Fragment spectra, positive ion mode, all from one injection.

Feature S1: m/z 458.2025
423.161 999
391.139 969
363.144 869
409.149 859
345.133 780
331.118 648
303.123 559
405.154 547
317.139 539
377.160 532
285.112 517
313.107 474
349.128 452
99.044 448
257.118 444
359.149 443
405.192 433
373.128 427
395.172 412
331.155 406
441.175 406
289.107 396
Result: Ion C21H32NO10+, likely [M+NH4]+ of C21H28O10; structure open. tR 6.4 min.
Peak formulas, by exact mass: 99.044 = C5H7O2+; 313.107 = C18H17O5+; 317.139 = C18H21O5+; 331.118 = C18H19O6+; 331.155 = C19H23O5+; 345.133 = C19H21O6+; 349.128 = C18H21O7+; 359.149 = C20H23O6+; 363.144 = C19H23O7+; 373.128 = C20H21O7+; 377.160 = C20H25O7+; 391.139 = C20H23O8+; 405.154 = C21H25O8+; 409.149 = C20H25O9+; 441.175 = C21H29O10+

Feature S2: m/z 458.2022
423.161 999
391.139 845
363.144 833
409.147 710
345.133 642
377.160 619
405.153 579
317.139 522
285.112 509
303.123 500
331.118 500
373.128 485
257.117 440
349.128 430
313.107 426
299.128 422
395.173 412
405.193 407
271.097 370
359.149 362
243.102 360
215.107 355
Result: Ion C21H32NO10+, likely [M+NH4]+ of C21H28O10; structure open. tR 6.3 min.
Peak formulas, by exact mass: 215.107 = C14H15O2+; 243.102 = C15H15O3+; 299.128 = C18H19O4+; 313.107 = C18H17O5+; 317.139 = C18H21O5+; 331.118 = C18H19O6+; 345.133 = C19H21O6+; 349.128 = C18H21O7+; 359.149 = C20H23O6+; 363.144 = C19H23O7+; 373.128 = C20H21O7+; 377.160 = C20H25O7+; 391.139 = C20H23O8+; 405.153 = C21H25O8+

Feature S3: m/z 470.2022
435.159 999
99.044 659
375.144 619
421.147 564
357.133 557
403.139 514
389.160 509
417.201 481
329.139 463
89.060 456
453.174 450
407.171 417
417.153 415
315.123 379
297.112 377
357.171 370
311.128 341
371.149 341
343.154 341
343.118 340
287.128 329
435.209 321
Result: The ion is C22H32NO10+. tR 6.3 min.
Peak formulas, by exact mass: 89.060 = C4H9O2+; 99.044 = C5H7O2+; 287.128 = C17H19O4+; 311.128 = C19H19O4+; 329.139 = C19H21O5+; 343.118 = C19H19O6+; 343.154 = C20H23O5+; 357.133 = C20H21O6+; 357.171 = C21H25O5+; 371.149 = C21H23O6+; 375.144 = C20H23O7+; 389.160 = C21H25O7+; 403.139 = C21H23O8+; 407.171 = C21H27O8+; 417.201 = C19H31NO9+•

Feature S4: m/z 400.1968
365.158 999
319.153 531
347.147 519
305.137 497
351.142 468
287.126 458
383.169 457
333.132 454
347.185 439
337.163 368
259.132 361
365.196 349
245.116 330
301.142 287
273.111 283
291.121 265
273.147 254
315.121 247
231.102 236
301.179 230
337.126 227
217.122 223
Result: The ion is C19H30NO8+. A better scan would help confirm this. tR 6.3 min.

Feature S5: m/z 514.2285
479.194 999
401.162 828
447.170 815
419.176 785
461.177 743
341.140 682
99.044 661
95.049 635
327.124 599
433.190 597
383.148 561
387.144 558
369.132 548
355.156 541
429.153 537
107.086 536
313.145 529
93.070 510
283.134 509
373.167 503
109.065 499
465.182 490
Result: Ion C24H36NO11+, likely [M+NH4]+ of C24H32O11; structure open. tR 6.3 min.

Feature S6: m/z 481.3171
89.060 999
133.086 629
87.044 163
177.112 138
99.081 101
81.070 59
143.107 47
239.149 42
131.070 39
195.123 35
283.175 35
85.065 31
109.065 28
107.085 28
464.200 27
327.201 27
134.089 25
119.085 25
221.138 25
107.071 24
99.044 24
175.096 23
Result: By mass alone: 133.086 C6H13O3+, 99.081 C6H11O+, 89.060 C4H9O2+, 87.044 C4H7O2+, 81.070 C6H9+. Possible markers: 133.086 (polyethylene glycol unit), 89.060 (polyethylene glycol unit). Tentative formulas, best first: C27H45O7+ (score 0.44, explains 88%). tR 6.3 min.

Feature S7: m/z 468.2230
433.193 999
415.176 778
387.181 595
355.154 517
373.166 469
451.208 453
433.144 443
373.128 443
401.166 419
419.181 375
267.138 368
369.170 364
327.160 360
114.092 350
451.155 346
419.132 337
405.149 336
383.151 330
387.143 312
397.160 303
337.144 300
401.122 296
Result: The ion is C23H34NO9+. tR 6.3 min.
Peak formulas, by exact mass: 327.160 = C20H23O4+; 337.144 = C21H21O4+; 355.154 = C21H23O5+; 369.170 = C22H25O5+; 373.128 = C20H21O7+; 373.166 = C21H25O6+; 387.181 = C22H27O6+; 415.176 = C23H27O7+

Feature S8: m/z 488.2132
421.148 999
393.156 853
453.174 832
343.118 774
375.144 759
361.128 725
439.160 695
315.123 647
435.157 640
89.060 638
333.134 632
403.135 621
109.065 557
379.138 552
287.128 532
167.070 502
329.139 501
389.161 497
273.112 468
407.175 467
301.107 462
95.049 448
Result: Ion C22H34NO11+, likely [M+NH4]+ of C22H30O11; structure open. tR 6.3 min.
Peak formulas, by exact mass: 89.060 = C4H9O2+; 95.049 = C6H7O+; 109.065 = C7H9O+; 167.070 = C9H11O3+; 329.139 = C19H21O5+; 343.118 = C19H19O6+; 361.128 = C19H21O7+; 375.144 = C20H23O7+; 379.138 = C19H23O8+; 389.161 = C21H25O7+; 439.160 = C21H27O10+

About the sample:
Source given for the study: environmental samples
Instrument: Q Exactive
Study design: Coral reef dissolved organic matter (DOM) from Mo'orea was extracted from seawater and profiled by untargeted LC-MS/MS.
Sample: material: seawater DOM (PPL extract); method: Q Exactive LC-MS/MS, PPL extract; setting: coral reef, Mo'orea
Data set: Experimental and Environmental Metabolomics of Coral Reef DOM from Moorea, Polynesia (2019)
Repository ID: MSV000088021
